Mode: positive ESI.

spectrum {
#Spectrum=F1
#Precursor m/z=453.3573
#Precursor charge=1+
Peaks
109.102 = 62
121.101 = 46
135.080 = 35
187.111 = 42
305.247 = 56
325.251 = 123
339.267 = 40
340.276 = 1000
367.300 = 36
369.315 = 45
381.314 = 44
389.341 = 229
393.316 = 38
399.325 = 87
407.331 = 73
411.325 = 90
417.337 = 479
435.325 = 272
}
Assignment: By mass alone: 109.102 C8H13+. Retention 6.7 min.

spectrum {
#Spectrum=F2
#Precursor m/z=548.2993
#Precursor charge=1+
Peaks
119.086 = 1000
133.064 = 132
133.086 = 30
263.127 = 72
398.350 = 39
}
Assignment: By mass alone: 119.086 C9H11+. Retention 6.7 min.

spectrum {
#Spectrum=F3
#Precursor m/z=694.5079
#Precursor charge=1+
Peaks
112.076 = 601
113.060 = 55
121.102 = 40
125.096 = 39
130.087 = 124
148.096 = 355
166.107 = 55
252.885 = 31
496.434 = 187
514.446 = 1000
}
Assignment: By mass alone: 148.096 C6H14NO3+, 130.087 C6H12NO2+, 113.060 C6H9O2+, 112.076 C6H10NO+. Retention 6.8 min.

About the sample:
Listed for the study as a whole: Homo sapiens, Felis catus
Acquired on: qExactive
Run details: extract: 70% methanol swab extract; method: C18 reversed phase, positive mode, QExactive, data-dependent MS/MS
Title: Fermentation Festival Samples GNPS
Tags: Fermentation
MassIVE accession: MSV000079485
